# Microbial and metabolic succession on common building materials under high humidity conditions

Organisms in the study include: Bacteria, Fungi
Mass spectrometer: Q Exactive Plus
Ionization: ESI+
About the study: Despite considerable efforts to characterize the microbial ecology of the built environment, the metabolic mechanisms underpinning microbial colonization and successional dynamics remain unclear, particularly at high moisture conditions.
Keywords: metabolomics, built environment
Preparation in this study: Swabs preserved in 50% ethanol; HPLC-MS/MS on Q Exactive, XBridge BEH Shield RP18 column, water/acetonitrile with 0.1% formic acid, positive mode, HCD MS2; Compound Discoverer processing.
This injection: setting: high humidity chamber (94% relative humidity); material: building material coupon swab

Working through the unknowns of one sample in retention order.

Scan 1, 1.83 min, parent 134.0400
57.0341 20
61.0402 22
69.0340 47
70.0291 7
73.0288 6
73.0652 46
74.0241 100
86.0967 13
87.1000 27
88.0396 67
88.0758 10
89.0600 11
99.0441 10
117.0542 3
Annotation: Low-mass fragments fit 89.0600 C4H9O2+, 73.0652 C4H9O+, 73.0288 C3H5O2+, 70.0291 C3H4NO+, 57.0341 C3H5O+. Formula: undetermined. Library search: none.

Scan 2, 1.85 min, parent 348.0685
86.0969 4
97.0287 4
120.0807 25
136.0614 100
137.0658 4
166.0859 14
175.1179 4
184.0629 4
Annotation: Likely 3'-AMP, Nc1ncnc2c1ncn2C1OC(CO)C(OP(=O)(O)O)C1O or a close isomer (C10H14N5O7P, [M+H]+). Class: Purine nucleotides. Estimated probability 0.75.
Fragment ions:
- 86.0969 C5H12N+
- 120.0807 C8H10N+
- 136.0614 C5H6N5+
Structure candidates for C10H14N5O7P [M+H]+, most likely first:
- 2'-Adenylic acid, Nc1ncnc2c1ncn2C1OC(CO)C(O)C1OP(=O)(O)O: 30%
- 3'-AMP, Nc1ncnc2c1ncn2C1OC(CO)C(OP(=O)(O)O)C1O: 11%
- Nc1ncnc2c1ncn2C1OC(CO)C(O)(P(=O)(O)O)C1O: 6%
- Nc1ncnc2c1ncn2C1OC(CO)C2OP(O)(O)(O)OC21: 4%
- Nc1ncnc2c1ncn2C1(P(=O)(O)O)OC(CO)C(O)C1O: 4%
- not listed: 45%

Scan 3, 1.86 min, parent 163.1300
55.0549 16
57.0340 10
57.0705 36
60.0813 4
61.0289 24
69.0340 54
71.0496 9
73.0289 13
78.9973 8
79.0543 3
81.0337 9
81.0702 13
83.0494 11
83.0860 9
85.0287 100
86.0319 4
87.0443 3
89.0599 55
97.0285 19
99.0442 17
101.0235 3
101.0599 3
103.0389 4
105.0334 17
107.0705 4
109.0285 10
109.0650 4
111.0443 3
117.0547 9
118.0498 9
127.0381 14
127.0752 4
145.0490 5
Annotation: Low-mass fragments fit 89.0599 C4H9O2+. Formula: undetermined. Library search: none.

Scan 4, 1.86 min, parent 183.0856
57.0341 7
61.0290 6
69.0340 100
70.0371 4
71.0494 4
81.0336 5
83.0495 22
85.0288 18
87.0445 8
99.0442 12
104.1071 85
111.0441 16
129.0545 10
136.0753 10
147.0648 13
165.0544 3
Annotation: Likely Mannitol, OCC(O)C(O)C(O)C(O)CO or a close isomer (C6H14O6, [M+H]+). Estimated probability 0.88.
Fragment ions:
- 57.0341 C3H5O+
- 61.0290 C2H5O2+
- 69.0340 C4H5O+
- 71.0494 C4H7O+
- 81.0336 C5H5O+
- 83.0495 C5H7O+
- 85.0288 C4H5O2+ loss of C2H10O4
- 87.0445 C4H7O2+ loss of C2H8O4
- 99.0442 C5H7O2+ loss of CH8O4
- 111.0441 C6H7O2+ loss of H8O4
- 129.0545 C6H9O3+ loss of 3 H2O
- 147.0648 C6H11O4+ loss of 2 H2O
Structure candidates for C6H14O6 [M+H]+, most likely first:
- Mannitol, OCC(O)C(O)C(O)C(O)CO: 88%
- not listed: 12%

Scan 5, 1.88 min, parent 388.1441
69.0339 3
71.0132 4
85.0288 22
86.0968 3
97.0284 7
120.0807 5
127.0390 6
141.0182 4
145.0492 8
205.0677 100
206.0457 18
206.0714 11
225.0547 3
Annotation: Ion C13H26NO12+, likely [M+NH4]+ of C13H22O12; structure open. Much of the strong signal is not assigned to this ion.

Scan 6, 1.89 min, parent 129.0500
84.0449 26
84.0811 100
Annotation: Formula: undetermined. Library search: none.

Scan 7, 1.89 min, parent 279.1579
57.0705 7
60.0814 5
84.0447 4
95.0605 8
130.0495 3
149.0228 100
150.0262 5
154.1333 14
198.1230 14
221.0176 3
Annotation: Ion C16H23O4+, likely [M+H]+ of C16H22O4; structure open. A better scan would help confirm this. Estimated probability 0.74.
Fragment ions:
- 57.0705 C4H9+
- 149.0228 C8H5O3+
Structure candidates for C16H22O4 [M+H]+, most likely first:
- Dibutyl phthalate, CCCCOC(=O)c1ccccc1C(=O)OCCCC: 30%
- Diisobutyl phthalate, CC(C)COC(=O)c1ccccc1C(=O)OCC(C)C: 6%
- MEHP, CCCCC(CC)COC(=O)c1ccccc1C(=O)O: 4%
- Octyl hydrogen phthalate, CCCCCCCCOC(=O)c1ccccc1C(=O)O: 3%
- not listed: 57%

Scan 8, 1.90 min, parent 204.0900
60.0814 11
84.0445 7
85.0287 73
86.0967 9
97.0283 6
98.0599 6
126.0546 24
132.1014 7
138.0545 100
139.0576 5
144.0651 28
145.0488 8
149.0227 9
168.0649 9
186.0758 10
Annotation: Low-mass fragments fit 98.0599 C5H8NO+, 86.0967 C5H12N+, 84.0445 C4H6NO+, 60.0814 C3H10N+. Formula: undetermined. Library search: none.
